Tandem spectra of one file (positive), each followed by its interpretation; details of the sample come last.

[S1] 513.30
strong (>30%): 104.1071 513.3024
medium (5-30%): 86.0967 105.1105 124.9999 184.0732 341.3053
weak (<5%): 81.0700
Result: Fragments with one fitting formula: 104.1071 C5H14NO+, 86.0967 C5H12N+. Possible markers: 104.1071 (choline). Retention time: 10.1 min.

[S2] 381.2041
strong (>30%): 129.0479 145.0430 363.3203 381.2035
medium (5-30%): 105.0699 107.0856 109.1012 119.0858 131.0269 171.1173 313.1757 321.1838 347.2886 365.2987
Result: Fragments with one fitting formula: 171.1173 C13H15+, 119.0858 C9H11+, 109.1012 C8H13+, 107.0856 C8H11+, 105.0699 C8H9+. Retention time: 10.2 min.

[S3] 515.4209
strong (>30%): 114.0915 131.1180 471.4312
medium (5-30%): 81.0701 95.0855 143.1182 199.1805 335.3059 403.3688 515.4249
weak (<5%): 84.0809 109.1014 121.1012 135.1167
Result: Fragments with one fitting formula: 143.1182 C7H15N2O+, 131.1180 C6H15N2O+, 114.0915 C6H12NO+, 95.0855 C7H11+, 81.0701 C6H9+. Retention time: 10.2 min.

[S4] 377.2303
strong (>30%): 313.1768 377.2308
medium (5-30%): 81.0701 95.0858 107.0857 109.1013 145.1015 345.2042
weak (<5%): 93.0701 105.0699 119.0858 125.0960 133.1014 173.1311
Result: Fragments with one fitting formula: 125.0960 C8H13O+, 119.0858 C9H11+, 109.1013 C8H13+, 107.0857 C8H11+, 105.0699 C8H9+, 95.0858 C7H11+, 93.0701 C7H9+, 81.0701 C6H9+. Retention time: 10.2 min.

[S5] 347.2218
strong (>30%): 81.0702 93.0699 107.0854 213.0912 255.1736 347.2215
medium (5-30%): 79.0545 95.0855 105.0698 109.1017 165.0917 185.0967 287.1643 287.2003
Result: Fragments with one fitting formula: 165.0917 C10H13O2+, 109.1017 C8H13+, 107.0854 C8H11+, 105.0698 C8H9+, 95.0855 C7H11+, 93.0699 C7H9+, 81.0702 C6H9+, 79.0545 C6H7+. Retention time: 10.2 min.

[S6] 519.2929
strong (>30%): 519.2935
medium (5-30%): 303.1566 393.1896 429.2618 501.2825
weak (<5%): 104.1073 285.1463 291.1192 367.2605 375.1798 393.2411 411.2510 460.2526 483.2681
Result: Fragments with one fitting formula: 104.1073 C5H14NO+. Retention time: 10.3 min.

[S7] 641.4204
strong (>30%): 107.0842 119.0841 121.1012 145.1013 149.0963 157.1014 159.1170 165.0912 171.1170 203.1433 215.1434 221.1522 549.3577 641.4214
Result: Fragments with one fitting formula: 171.1170 C13H15+, 165.0912 C10H13O2+, 149.0963 C10H13O+, 121.1012 C9H13+. Retention time: 10.3 min.

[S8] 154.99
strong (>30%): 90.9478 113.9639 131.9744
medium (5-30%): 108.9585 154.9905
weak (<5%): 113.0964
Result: Reads as iron adduct ion (FeC4H7N2O+). (p = 0.92). Retention time: 10.3 min.

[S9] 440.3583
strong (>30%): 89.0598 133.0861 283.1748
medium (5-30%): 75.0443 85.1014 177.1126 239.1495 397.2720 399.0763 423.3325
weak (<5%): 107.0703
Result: Fragments with one fitting formula: 89.0598 C4H9O2+, 85.1014 C6H13+, 75.0443 C3H7O2+. Possible markers: 89.0598 (polyethylene glycol unit). Retention time: 10.3 min.

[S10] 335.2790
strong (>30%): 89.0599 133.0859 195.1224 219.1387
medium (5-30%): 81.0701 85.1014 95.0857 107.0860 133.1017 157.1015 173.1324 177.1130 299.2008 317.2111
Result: Fragments with one fitting formula: 107.0860 C8H11+, 95.0857 C7H11+, 89.0599 C4H9O2+, 85.1014 C6H13+, 81.0701 C6H9+. Possible markers: 89.0599 (polyethylene glycol unit). Retention time: 10.3 min.

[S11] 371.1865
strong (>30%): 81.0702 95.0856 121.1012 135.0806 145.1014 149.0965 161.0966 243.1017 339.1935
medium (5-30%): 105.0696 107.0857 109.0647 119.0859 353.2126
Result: Fragments with one fitting formula: 149.0965 C10H13O+, 135.0806 C9H11O+, 121.1012 C9H13+, 119.0859 C9H11+, 109.0647 C7H9O+, 107.0857 C8H11+, 105.0696 C8H9+, 95.0856 C7H11+, 81.0702 C6H9+. Retention time: 10.3 min.

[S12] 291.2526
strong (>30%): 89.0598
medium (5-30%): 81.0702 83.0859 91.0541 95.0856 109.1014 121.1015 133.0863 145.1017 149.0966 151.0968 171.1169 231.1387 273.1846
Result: Fragments with one fitting formula: 151.0968 C6H15O4+, 91.0541 C7H7+, 89.0598 C4H9O2+, 83.0859 C6H11+, 81.0702 C6H9+. Possible markers: 89.0598 (polyethylene glycol unit). Retention time: 10.4 min.

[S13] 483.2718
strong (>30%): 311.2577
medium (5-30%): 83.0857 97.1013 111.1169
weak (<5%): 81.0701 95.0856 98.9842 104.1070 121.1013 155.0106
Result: Fragments with one fitting formula: 111.1169 C8H15+, 97.1013 C7H13+, 83.0857 C6H11+. Retention time: 10.4 min.

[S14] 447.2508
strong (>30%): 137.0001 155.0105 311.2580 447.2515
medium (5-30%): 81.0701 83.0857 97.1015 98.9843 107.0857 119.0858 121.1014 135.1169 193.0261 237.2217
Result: Fragments with one fitting formula: 135.1169 C10H15+, 121.1014 C9H13+, 119.0858 C9H11+, 107.0857 C8H11+, 97.1015 C7H13+, 83.0857 C6H11+, 81.0701 C6H9+. Retention time: 10.4 min.

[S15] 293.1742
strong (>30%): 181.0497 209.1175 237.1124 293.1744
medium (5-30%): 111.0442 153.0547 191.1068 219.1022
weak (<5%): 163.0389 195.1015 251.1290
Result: Fragments with one fitting formula: 153.0547 C8H9O3+, 111.0442 C6H7O2+. Retention time: 10.4 min.

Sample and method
Source given for the study: environmental samples
Acquired on: Q Exactive
Material: seawater dissolved organic matter
Extract: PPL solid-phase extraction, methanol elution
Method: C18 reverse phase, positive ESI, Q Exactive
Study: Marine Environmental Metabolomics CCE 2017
